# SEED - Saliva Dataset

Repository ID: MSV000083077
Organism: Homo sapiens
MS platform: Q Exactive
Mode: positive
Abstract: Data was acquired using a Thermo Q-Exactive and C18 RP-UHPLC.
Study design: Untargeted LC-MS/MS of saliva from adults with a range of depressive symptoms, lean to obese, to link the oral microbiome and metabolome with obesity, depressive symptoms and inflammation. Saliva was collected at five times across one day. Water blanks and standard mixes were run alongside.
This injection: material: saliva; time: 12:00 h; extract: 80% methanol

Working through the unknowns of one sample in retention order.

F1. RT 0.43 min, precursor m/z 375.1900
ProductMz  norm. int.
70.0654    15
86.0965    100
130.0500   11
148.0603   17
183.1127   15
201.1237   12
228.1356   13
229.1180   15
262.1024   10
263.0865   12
Small ions: 148.0603 C5H10NO4+, 130.0500 C5H8NO3+, 86.0965 C5H12N+, 70.0654 C4H8N+. Possible markers: 86.0965 (leucine or isoleucine immonium). No confident formula. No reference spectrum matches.

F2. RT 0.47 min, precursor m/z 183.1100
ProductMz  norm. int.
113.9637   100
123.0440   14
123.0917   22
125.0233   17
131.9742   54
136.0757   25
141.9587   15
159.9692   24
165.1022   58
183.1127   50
No confident formula. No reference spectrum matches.

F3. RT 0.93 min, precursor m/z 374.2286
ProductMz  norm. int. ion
70.0656    5          C4H8N+
86.0965    100        C5H12N+
148.0604   7          C5H10NO4+
199.1804   42         C11H23N2O+ (C6H9NO5 lost)
227.1750   17         C12H23N2O2+ (C5H9NO4 lost)
261.1447   7          C11H21N2O5+ (C6H11NO lost)
Tentatively Ile-Ile-Glu, CCC(C)C(N)C(=O)NC(C(=O)NC(CCC(=O)O)C(=O)O)C(C)CC or a related isomer (C17H31N3O6, [M+H]+). (p = 0.51).
Chance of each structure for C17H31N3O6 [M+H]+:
  Ile-Ile-Glu, CCC(C)C(N)C(=O)NC(C(=O)NC(CCC(=O)O)C(=O)O)C(C)CC 0.08
  Leu-Leu-Glu, CC(C)CC(N)C(=O)NC(CC(C)C)C(=O)NC(CCC(=O)O)C(=O)O 0.08
  Ile-Leu-Glu, CCC(C)C(N)C(=O)NC(CC(C)C)C(=O)NC(CCC(=O)O)C(=O)O 0.07
  Leu-Ile-Glu, CCC(C)C(NC(=O)C(N)CC(C)C)C(=O)NC(CCC(=O)O)C(=O)O 0.05
  not listed 0.72

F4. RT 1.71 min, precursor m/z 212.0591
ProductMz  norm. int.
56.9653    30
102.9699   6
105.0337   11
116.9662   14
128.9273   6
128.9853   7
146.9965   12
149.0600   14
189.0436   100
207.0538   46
Likely calcium adduct ion: CaC8H14NO3+. (p = 0.66)

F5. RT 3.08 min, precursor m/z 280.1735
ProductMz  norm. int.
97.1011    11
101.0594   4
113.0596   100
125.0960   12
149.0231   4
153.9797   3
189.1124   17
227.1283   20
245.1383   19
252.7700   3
Small ions: 125.0960 C8H13O+, 97.1011 C7H13+. No confident formula. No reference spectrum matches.

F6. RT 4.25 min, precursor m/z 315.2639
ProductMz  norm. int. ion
79.9657    7
105.0337   8          C7H5O+
149.0593   67         C9H9O2+ (C8H26N2O lost)
199.0188   7
212.2011   100        C13H26NO+ (C4H9NO2 lost)
232.9281   33
250.9380   14
Best ion formula, uncertain: C17H35N2O3+. (p = 0.68).
Chance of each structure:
  2-[3-(decanoylamino)propyl-dimethylazaniumyl]acetate, CCCCCCCCCC(=O)NCCC[N+](C)(C)CC(=O)[O-] as [M+H]+ 0.12
  carboxymethyl-[3-(decanoylamino)propyl]-dimethylazanium, CCCCCCCCCC(=O)NCCC[N+](C)(C)CC(=O)O as [M]+ 0.03
  not listed 0.85

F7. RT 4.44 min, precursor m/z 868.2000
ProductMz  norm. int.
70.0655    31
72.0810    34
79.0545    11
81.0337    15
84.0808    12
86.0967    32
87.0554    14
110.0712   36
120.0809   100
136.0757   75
Small ions: 136.0757 C8H10NO+, 120.0809 C8H10N+, 110.0712 C5H8N3+, 87.0554 C3H7N2O+, 86.0967 C5H12N+, 84.0808 C5H10N+, 81.0337 C5H5O+, 79.0545 C6H7+, 72.0810 C4H10N+, 70.0655 C4H8N+. Possible markers: 136.0757 (tyrosine immonium), 120.0809 (phenylalanine immonium), 110.0712 (histidine immonium). No confident formula. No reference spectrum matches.

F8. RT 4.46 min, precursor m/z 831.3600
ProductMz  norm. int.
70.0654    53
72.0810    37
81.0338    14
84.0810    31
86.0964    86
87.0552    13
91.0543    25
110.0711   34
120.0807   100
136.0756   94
Small ions: 136.0756 C8H10NO+, 120.0807 C8H10N+, 110.0711 C5H8N3+, 91.0543 C7H7+, 87.0552 C3H7N2O+, 86.0964 C5H12N+, 84.0810 C5H10N+, 81.0338 C5H5O+, 72.0810 C4H10N+, 70.0654 C4H8N+. Possible markers: 136.0756 (tyrosine immonium), 120.0807 (phenylalanine immonium), 110.0711 (histidine immonium). No confident formula. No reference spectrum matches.

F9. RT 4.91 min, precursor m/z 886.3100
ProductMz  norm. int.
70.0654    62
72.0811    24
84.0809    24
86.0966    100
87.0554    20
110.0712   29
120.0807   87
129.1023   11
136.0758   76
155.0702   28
Small ions: 155.0702 C8H11O3+, 136.0758 C8H10NO+, 129.1023 C6H13N2O+, 120.0807 C8H10N+, 110.0712 C5H8N3+, 87.0554 C3H7N2O+, 86.0966 C5H12N+, 84.0809 C5H10N+, 72.0811 C4H10N+, 70.0654 C4H8N+. Possible markers: 136.0758 (tyrosine immonium), 120.0807 (phenylalanine immonium), 110.0712 (histidine immonium). No confident formula. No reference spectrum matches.

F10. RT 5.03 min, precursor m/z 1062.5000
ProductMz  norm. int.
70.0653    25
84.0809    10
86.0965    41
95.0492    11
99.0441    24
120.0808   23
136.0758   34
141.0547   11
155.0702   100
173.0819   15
Small ions: 173.0819 C9H9N4+, 155.0702 C8H11O3+, 141.0547 C7H9O3+, 136.0758 C8H10NO+, 120.0808 C8H10N+, 99.0441 C5H7O2+, 95.0492 C6H7O+, 86.0965 C5H12N+, 84.0809 C5H10N+, 70.0653 C4H8N+. Possible markers: 136.0758 (tyrosine immonium), 120.0808 (phenylalanine immonium), 86.0965 (leucine or isoleucine immonium). No confident formula. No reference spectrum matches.

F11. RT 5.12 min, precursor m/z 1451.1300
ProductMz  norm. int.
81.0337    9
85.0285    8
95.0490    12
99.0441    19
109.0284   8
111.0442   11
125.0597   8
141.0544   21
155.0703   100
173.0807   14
Small ions: 155.0703 C8H11O3+, 141.0544 C7H9O3+, 125.0597 C7H9O2+, 111.0442 C6H7O2+, 109.0284 C6H5O2+, 99.0441 C5H7O2+, 95.0490 C6H7O+, 85.0285 C4H5O2+, 81.0337 C5H5O+. No confident formula. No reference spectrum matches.

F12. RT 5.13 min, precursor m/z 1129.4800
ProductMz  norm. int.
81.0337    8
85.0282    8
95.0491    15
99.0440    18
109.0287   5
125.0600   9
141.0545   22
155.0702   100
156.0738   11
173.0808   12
Small ions: 173.0808 C8H13O4+, 155.0702 C8H11O3+, 141.0545 C7H9O3+, 125.0600 C7H9O2+, 109.0287 C6H5O2+, 99.0440 C5H7O2+, 95.0491 C6H7O+, 85.0282 C4H5O2+, 81.0337 C5H5O+. No confident formula. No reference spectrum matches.

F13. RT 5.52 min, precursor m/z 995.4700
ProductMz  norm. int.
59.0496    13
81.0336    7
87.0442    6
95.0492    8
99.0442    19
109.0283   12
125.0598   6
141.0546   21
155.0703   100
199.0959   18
Small ions: 155.0703 C8H11O3+, 141.0546 C7H9O3+, 125.0598 C7H9O2+, 109.0283 C6H5O2+, 99.0442 C5H7O2+, 95.0492 C6H7O+, 87.0442 C4H7O2+, 81.0336 C5H5O+, 59.0496 C3H7O+. No confident formula. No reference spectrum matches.

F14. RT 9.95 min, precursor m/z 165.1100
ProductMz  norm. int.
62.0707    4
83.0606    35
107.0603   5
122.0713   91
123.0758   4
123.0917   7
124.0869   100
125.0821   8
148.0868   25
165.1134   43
Small ions: 83.0606 C4H7N2+. No confident formula. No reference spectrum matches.

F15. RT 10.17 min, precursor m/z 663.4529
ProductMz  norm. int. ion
57.0704    12         C4H9+ from *C(C)(C)C
58.0245    7
327.0786   13         C18H16O4P+
383.1410   41         C22H24O4P+
439.2050   63
495.2658   100        C30H40O4P+ (C12H24 lost)
496.2699   11
551.3264   50         C34H48O4P+ (C8H16 lost)
552.3264   10
650.1293   8
Likely Tris(2,4-di-tert-butylphenyl)phosphate, CC(C)(C)c1ccc(OP(=O)(Oc2ccc(C(C)(C)C)cc2C(C)(C)C)Oc2ccc(C(C)(C)C)cc2C(C)(C)C)c(C(C)(C)C)c1 (C42H63O4P, [M+H]+). Class: Organic phosphoric acids and derivatives. (p = 0.80).
Chance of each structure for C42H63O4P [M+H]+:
  Tris(2,4-di-tert-butylphenyl)phosphate, CC(C)(C)c1ccc(OP(=O)(Oc2ccc(C(C)(C)C)cc2C(C)(C)C)Oc2ccc(C(C)(C)C)cc2C(C)(C)C)c(C(C)(C)C)c1 0.80
  not listed 0.20
